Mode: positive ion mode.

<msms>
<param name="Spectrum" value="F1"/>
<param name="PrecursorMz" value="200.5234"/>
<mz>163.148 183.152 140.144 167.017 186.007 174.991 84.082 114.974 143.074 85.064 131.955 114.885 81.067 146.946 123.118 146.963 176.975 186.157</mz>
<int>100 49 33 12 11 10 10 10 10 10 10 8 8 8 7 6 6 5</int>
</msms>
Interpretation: No confident formula. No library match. Observed at 2.3 min.

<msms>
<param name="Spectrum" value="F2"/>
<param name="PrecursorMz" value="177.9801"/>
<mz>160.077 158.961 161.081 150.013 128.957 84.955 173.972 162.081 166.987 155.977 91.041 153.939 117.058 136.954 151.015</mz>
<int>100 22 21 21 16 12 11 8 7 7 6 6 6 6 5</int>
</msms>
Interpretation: Ion formula probably C4H4NO5S+. This ion alone may not settle the call. Much of the strong signal is not assigned to this ion. Observed at 0.9 min.

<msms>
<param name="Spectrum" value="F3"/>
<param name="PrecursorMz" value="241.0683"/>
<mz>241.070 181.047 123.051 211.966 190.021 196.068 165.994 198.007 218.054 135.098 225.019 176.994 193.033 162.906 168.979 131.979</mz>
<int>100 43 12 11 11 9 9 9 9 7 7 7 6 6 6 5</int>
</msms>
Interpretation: Ion formula probably C9H14NaO6+. Observed at 2.1 min.

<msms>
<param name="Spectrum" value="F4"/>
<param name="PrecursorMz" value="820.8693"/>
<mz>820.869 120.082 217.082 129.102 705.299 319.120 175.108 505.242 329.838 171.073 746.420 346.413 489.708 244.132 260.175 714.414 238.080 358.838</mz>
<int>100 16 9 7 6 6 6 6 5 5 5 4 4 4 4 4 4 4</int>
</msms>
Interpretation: No confident formula. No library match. Observed at 1.9 min.

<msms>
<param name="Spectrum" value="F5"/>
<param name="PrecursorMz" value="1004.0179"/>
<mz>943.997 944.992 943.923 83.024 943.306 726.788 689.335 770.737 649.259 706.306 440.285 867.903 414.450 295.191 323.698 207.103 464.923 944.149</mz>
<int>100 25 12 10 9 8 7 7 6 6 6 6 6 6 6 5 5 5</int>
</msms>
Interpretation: Neutral losses: C2H4O2 to 943.997. No confident formula. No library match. Observed at 1.5 min.

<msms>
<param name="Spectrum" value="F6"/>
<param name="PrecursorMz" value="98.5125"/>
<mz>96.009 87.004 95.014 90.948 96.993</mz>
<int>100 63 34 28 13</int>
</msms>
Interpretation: No confident formula. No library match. Observed at 1.6 min.

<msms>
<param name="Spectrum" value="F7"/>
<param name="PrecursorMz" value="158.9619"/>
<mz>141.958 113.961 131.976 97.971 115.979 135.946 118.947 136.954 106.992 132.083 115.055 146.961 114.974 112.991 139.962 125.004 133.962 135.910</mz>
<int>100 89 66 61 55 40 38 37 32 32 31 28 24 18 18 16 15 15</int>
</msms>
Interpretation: Reads as inorganic or metal-containing ion. Observed at 0.9 min.

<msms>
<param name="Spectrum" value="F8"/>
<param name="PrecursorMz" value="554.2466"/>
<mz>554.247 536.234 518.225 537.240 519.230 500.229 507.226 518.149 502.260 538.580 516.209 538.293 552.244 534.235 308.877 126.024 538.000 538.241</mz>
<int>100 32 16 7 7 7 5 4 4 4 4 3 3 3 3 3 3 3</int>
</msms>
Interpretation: Neutral losses: H2O to 536.234, 2 H2O to 518.225. No confident formula. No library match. Observed at 2.3 min.

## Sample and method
Sample origin: Mus musculus
Instrument: maXis
Treatment: poly I:C, Streptococcus
Material: serum
Dataset: CalTech murine model autism study 2nd set
Accession: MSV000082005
